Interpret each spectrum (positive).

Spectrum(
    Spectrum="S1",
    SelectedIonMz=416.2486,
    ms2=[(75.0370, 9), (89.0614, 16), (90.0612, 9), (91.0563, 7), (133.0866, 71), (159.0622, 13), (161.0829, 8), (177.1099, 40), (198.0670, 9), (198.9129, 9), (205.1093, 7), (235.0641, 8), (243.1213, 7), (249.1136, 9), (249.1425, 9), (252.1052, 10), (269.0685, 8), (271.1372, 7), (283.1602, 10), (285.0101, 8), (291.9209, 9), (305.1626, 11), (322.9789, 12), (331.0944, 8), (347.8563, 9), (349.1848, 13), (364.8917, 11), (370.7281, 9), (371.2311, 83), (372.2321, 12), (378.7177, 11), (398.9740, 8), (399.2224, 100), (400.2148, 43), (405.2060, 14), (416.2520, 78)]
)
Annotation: Neutral losses: NH3 to 399.2224. tR 172 s.

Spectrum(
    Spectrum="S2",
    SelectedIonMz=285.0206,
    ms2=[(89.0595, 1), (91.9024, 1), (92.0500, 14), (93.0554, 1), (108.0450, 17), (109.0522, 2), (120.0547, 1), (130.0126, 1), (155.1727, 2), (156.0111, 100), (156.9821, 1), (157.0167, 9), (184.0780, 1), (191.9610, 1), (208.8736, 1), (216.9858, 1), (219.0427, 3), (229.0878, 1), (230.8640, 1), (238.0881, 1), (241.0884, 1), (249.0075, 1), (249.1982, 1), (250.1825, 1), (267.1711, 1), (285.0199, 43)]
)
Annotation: Likely Sulfachloropyridazine, Nc1ccc(S(=O)(=O)Nc2ccc(Cl)nn2)cc1 (C10H9ClN4O2S, [M+H]+). Likely class: Benzene and substituted derivatives. (p = 0.90). tR 173 s.
Peak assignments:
  92.0500: C6H6N+ from *c1ccc(N)cc1
  108.0450: C6H6NO+
  156.0111: C6H6NO2S+ from *S(=O)(=O)c1ccc(N)cc1
  285.0199: C10H10ClN4O2S+ precursor
Possible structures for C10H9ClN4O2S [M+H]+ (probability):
  Sulfachloropyridazine, Nc1ccc(S(=O)(=O)Nc2ccc(Cl)nn2)cc1, p=0.90
  Sulfaclozine, Nc1ccc(S(=O)(=O)Nc2cncc(Cl)n2)cc1, p=0.04
  none of these, p=0.06

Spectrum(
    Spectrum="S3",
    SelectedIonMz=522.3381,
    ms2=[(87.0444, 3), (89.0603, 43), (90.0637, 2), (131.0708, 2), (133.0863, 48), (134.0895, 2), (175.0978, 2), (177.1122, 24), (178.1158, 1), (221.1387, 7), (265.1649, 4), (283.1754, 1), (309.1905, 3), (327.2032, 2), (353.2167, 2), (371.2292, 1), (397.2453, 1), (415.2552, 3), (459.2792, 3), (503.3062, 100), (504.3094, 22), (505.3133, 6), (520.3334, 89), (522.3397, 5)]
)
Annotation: Small ions: 89.0603 C4H9O2+. Often a marker: 89.0603 (polyethylene glycol unit); isomers are possible. tR 173 s.

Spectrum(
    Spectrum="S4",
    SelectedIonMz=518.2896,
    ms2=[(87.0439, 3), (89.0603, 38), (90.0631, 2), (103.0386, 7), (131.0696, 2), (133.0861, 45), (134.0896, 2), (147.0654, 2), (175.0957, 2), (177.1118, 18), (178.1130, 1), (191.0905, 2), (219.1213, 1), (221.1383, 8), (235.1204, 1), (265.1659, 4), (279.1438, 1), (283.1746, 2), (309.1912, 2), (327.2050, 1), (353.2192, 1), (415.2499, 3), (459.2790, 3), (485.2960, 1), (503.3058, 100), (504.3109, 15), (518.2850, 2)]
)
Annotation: Small ions: 103.0386 C4H7O3+, 89.0603 C4H9O2+. Often a marker: 89.0603 (polyethylene glycol unit); isomers are possible. tR 174 s.

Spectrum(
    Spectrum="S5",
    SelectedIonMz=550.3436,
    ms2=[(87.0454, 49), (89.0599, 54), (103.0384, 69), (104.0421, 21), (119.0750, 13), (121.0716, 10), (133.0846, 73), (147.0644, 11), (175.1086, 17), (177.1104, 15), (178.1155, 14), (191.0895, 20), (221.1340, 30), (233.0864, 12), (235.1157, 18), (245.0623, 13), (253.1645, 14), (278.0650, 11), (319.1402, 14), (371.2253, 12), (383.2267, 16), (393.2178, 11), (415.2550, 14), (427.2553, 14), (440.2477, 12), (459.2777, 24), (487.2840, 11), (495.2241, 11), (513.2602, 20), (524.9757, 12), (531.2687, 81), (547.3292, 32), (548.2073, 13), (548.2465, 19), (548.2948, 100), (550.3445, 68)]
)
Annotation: Ion formula probably C23H52NO13+. A better scan would help confirm this. tR 175 s.

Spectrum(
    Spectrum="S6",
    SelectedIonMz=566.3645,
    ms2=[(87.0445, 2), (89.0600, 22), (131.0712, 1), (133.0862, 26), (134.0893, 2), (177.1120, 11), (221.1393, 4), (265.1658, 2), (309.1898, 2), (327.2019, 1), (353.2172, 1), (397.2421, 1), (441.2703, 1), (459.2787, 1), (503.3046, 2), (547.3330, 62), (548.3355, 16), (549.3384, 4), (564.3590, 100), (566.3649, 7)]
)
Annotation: Small ions: 89.0600 C4H9O2+. Often a marker: 89.0600 (polyethylene glycol unit); isomers are possible. tR 176 s.

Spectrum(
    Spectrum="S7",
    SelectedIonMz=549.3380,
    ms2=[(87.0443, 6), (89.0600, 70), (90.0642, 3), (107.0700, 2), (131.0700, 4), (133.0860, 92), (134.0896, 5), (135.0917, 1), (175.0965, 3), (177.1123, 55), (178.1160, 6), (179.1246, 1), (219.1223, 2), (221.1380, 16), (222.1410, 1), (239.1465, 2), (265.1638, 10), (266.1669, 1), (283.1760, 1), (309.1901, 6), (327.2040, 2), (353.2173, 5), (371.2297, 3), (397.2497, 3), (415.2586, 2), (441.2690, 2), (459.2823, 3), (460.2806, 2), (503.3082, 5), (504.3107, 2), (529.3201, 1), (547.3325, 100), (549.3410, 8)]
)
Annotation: Small ions: 89.0600 C4H9O2+, 87.0443 C4H7O2+. Often a marker: 89.0600 (polyethylene glycol unit); isomers are possible. tR 176 s.

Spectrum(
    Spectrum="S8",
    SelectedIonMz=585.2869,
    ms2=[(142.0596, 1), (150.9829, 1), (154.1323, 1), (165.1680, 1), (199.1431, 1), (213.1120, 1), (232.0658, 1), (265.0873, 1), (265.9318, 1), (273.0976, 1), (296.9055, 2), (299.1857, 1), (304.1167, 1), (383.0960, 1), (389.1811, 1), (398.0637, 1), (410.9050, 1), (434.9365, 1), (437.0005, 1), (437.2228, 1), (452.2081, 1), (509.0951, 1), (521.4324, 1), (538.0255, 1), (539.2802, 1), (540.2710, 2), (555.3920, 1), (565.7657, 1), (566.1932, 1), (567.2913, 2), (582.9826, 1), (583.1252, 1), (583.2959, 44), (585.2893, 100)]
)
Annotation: Ion formula probably C24H50KO13+. A better scan would help confirm this. tR 176 s.

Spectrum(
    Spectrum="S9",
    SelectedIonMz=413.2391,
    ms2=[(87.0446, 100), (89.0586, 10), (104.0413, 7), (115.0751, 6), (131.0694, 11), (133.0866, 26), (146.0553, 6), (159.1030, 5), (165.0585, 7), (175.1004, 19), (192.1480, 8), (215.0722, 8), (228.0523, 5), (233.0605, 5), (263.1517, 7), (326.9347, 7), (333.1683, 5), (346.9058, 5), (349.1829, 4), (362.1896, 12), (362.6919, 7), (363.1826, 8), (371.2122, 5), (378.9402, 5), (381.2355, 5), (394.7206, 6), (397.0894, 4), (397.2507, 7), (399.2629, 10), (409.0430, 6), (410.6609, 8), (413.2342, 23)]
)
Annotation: Ion C18H37O10+, likely [M+H]+ of C18H36O10; structure open. (p = 0.71). tR 180 s.
Peak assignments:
  87.0446: C4H7O2+
  89.0586: C4H9O2+
  115.0751: C6H11O2+
  131.0694: C6H11O3+
  349.1829: C16H29O8+ (C2H8O2 lost)
  413.2342: C18H37O10+ precursor

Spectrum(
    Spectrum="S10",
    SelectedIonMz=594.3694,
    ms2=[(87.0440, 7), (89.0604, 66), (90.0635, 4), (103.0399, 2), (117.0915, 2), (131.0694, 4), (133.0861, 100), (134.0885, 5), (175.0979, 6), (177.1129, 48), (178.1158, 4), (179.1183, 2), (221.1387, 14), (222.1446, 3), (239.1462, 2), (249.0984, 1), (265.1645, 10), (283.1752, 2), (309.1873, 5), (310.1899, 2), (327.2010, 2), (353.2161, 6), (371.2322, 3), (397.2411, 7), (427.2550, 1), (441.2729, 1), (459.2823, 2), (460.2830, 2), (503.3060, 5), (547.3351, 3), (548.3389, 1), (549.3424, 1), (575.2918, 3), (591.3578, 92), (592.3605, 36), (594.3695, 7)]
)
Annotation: Ion C25H56NO14+, likely [M+NH4]+ of C25H52O14; structure open. (p = 0.89). tR 180 s.
Peak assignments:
  87.0440: C4H7O2+
  89.0604: C4H9O2+
  131.0694: C6H11O3+
  221.1387: C10H21O5+
  265.1645: C12H25O6+
  503.3060: C22H47O12+ (C3H9NO2 lost)
  594.3695: C25H56NO14+ precursor
Possible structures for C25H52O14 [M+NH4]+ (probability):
  OCCOCCOCCOCCOCCOCCOCCOCCOCCOCCOCCOCCOCO (in silico), p=0.08
  OCCOCCOCCOCCOCCOCCOCCOCCOCCOCCOCCOCC(O)CO (in silico), p=0.05
  none of these, p=0.87

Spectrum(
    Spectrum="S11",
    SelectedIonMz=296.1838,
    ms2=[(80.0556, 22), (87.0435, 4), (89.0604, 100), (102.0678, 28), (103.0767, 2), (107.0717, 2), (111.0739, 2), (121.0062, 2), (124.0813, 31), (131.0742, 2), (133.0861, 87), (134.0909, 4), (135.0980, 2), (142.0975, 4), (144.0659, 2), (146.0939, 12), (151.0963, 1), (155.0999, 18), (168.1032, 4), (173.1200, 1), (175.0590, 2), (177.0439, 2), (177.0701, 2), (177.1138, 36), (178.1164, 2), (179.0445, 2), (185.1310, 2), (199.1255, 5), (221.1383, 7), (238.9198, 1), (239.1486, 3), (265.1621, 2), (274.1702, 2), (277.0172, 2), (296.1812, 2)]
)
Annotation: Ion formula probably C16H26NO4+. A better scan would help confirm this. (p = 0.52). tR 182 s.
Peak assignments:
  87.0435: C4H7O2+

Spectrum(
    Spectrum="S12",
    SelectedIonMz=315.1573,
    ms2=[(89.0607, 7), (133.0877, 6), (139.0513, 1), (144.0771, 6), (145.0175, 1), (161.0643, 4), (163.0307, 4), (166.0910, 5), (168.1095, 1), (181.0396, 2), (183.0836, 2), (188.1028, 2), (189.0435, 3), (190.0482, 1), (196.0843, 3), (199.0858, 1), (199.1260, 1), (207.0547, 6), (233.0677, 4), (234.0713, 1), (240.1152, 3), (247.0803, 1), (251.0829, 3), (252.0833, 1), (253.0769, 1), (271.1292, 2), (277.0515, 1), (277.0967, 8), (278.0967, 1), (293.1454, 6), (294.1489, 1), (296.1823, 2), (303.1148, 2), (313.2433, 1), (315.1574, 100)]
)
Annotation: Ion formula probably C19H23O4+. A better scan would help confirm this. tR 182 s.

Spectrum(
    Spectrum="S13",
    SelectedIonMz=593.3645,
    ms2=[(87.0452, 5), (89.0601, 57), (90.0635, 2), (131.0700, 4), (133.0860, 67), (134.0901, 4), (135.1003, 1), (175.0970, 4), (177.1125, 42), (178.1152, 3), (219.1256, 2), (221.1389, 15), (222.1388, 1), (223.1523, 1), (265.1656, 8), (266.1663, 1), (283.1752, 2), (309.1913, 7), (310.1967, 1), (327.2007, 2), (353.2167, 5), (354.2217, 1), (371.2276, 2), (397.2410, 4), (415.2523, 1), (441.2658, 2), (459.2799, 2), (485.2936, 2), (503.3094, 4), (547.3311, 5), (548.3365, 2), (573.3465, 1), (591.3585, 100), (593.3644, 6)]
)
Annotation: Small ions: 89.0601 C4H9O2+. Often a marker: 89.0601 (polyethylene glycol unit); isomers are possible. tR 182 s.

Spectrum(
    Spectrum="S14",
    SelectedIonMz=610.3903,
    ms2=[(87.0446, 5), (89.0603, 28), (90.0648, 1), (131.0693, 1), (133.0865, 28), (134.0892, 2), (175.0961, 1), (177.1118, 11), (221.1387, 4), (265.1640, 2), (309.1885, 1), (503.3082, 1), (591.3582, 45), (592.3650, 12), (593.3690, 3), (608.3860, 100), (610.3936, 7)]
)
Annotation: Small ions: 89.0603 C4H9O2+. Often a marker: 89.0603 (polyethylene glycol unit); isomers are possible. tR 184 s.

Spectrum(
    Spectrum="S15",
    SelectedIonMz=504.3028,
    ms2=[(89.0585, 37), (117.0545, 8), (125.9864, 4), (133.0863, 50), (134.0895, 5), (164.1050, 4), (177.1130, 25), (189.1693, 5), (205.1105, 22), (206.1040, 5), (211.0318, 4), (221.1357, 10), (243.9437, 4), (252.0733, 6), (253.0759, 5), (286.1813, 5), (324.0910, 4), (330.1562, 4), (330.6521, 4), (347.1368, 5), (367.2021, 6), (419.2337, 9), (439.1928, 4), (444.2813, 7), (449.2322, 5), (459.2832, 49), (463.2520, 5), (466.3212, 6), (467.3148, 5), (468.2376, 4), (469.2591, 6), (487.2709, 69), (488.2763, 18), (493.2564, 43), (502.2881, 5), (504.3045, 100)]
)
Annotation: Small ions: 117.0545 C5H9O3+, 89.0585 C4H9O2+. Often a marker: 89.0585 (polyethylene glycol unit); isomers are possible. tR 184 s.

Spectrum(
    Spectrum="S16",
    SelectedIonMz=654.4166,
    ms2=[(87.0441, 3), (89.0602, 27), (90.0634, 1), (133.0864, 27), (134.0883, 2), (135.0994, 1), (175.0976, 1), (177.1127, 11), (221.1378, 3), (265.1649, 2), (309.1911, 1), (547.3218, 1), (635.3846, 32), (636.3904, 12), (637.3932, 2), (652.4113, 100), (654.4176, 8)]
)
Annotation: [M+NH4]+ of C28H58O15; best candidate, uncertain: HO-PEG14-OH, OCCOCCOCCOCCOCCOCCOCCOCCOCCOCCOCCOCCOCCOCCO. What was isolated is the M+2 isotope of that ion. (p = 0.69). tR 185 s.

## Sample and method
Organism or sample type: Homo sapiens
Acquired on: maXis
Preparation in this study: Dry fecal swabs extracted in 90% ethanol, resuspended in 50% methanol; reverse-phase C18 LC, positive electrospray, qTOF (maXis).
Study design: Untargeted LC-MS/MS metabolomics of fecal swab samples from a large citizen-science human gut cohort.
Material: feces
Clinical group: healthy
Extract: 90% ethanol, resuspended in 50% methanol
Data set: AmericanGut3K dataset
